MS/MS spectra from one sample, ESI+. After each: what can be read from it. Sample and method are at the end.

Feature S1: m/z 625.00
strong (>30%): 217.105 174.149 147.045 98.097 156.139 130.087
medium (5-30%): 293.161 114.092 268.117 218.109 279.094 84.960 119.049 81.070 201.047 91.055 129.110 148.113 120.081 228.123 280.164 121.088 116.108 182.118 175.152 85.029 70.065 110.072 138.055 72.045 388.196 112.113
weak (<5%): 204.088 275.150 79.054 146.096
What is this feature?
Likely inorganic or metal-containing ion. A better scan would help confirm this. (p = 0.78). It comes off at 2.5 min.

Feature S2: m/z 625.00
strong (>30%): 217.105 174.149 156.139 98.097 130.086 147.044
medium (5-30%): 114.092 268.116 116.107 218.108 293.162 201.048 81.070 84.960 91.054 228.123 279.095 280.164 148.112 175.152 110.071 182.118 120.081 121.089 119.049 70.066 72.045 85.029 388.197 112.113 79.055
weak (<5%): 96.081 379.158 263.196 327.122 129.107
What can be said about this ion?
Likely inorganic or metal-containing ion. A better scan would help confirm this. (p = 0.78). It comes off at 2.5 min.

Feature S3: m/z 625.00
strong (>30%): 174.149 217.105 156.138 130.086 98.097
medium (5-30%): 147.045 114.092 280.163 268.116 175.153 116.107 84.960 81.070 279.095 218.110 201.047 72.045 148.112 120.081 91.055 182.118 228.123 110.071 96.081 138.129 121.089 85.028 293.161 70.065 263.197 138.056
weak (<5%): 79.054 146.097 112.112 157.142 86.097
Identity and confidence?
Likely inorganic or metal-containing ion. A better scan would help confirm this. (p = 0.78). It comes off at 2.5 min.

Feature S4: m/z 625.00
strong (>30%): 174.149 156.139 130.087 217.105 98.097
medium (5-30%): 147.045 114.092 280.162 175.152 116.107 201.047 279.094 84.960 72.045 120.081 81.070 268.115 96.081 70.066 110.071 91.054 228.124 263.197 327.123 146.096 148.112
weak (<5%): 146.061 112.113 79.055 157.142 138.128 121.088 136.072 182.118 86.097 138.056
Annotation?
Likely inorganic or metal-containing ion. A better scan would help confirm this. (p = 0.78). It comes off at 2.5 min.

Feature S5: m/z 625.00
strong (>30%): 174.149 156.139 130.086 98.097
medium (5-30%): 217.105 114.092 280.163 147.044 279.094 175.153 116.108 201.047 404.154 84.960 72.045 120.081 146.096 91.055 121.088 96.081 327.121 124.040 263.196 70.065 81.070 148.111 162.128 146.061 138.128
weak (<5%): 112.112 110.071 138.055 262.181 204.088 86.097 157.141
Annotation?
Likely inorganic or metal-containing ion. A better scan would help confirm this. (p = 0.78). It comes off at 2.5 min.

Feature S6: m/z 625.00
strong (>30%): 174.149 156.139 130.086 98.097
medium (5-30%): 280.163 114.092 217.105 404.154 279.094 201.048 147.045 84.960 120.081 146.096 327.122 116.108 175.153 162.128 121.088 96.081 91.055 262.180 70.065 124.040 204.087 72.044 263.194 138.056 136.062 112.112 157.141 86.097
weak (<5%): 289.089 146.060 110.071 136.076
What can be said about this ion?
Likely inorganic or metal-containing ion. A better scan would help confirm this. (p = 0.78). It comes off at 2.5 min.

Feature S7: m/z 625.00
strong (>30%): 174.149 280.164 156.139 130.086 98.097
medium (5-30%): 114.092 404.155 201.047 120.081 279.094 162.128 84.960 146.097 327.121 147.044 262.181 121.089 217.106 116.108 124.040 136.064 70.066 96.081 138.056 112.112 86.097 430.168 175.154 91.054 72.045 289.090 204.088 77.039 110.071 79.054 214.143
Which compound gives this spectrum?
Likely inorganic or metal-containing ion. A better scan would help confirm this. (p = 0.78). It comes off at 2.5 min.

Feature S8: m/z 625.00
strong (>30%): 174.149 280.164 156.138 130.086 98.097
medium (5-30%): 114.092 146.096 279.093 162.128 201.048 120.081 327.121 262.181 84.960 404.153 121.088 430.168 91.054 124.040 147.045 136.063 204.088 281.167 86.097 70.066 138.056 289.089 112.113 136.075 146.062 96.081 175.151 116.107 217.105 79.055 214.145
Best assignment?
Likely inorganic or metal-containing ion. A better scan would help confirm this. (p = 0.78). It comes off at 2.5 min.

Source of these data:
Source given for the study: cover crops
Study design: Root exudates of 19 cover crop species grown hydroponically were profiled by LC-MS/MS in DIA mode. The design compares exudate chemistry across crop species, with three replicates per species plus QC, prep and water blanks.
Setting: hydroponic
Material: root exudate
Method: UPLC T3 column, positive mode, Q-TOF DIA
Project: CoverCrop RootExudates LCMS/MS DIA
MassIVE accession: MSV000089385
